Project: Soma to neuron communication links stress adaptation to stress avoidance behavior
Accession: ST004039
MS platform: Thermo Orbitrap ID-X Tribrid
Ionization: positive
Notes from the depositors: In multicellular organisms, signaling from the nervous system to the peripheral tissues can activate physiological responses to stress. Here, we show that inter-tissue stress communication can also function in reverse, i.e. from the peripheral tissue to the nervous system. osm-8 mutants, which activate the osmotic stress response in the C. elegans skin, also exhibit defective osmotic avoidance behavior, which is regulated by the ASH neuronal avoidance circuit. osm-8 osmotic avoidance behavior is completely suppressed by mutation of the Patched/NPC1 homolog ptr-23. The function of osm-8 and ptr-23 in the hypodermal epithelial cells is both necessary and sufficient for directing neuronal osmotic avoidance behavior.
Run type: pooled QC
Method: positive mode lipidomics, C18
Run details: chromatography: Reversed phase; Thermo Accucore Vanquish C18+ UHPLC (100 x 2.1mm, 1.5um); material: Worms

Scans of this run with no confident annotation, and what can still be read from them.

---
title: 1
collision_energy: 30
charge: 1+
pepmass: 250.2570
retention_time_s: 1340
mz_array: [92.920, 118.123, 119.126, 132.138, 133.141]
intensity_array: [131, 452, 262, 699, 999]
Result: Unassigned.

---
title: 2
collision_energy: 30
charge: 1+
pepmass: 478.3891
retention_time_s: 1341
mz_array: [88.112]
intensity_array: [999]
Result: Composition C29H52NO4+; not identified further. Likely class: Steroids and steroid derivatives. This scan alone may not settle the call. Confidence 0.91.
Annotated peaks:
88.112 C5H14N+

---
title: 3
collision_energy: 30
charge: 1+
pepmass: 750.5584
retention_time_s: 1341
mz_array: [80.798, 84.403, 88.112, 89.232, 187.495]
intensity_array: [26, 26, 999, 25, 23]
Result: Ion formula probably C36H80NO14+. Another ion of the same compound would help confirm this. Confidence 0.52.
Annotated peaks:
88.112 C5H14N+

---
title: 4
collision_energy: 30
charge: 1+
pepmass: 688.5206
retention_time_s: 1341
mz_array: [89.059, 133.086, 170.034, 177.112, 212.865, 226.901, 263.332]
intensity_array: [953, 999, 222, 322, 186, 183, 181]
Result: Tentatively CCCCCCCCCCCCOCCOCCOCCOCCOCCOCCOCCOCCOCCOCCOCCO or a related isomer (C34H70O12, [M+NH4]+). Likely class: Organooxygen compounds. Confidence 0.66.
Annotated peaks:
177.112 C8H17O4+
133.086 C6H13O3+
89.059 C4H9O2+
Chance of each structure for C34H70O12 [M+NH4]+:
CCCCCCCCCCCCOCCOCCOCCOCCOCCOCCOCCOCCOCCOCCOCCO (0.66)
other (0.34)

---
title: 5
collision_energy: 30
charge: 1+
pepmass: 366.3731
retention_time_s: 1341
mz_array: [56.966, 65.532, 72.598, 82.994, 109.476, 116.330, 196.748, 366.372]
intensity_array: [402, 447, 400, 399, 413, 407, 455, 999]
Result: Ion formula probably C24H48NO+. This scan alone may not settle the call. Much of the strong signal is not assigned to this ion. The spectrum may be mixed.

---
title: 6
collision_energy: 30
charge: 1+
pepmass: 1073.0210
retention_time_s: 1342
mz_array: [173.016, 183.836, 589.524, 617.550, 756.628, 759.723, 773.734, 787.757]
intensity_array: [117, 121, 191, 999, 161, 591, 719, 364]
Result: Ion formula probably C69H134NO6+.

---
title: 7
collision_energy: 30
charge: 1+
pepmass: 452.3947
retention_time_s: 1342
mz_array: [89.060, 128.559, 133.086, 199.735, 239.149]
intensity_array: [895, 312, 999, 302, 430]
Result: Likely CCCCCCCCCCCCCCOCCOCCOCCOCCOCCO or a close isomer (C24H50O6, [M+NH4]+). Likely class: Organooxygen compounds. Confidence 0.74.
Annotated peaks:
239.149 C10H23O6+
Chance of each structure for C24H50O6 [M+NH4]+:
CCCCCCCCCCCCCCOCCOCCOCCOCCOCCO (0.74)
other (0.26)

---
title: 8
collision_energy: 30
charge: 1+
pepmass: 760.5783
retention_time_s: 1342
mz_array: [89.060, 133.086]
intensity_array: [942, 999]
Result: Ion formula probably C38H82NO13+. Confidence 0.65.
Annotated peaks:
133.086 C6H13O3+
89.060 C4H9O2+
Chance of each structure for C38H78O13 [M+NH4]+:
CCCCCCCCCCCCCCOCCOCCOCCOCCOCCOCCOCCOCCOCCOCCOCCOCCO (0.10)
CCCCCCCCCCCCOCCOCCOCCOCCOCCOCCOCCOCCOCCOCCOCCOCCOCC (0.04)
other (0.86)
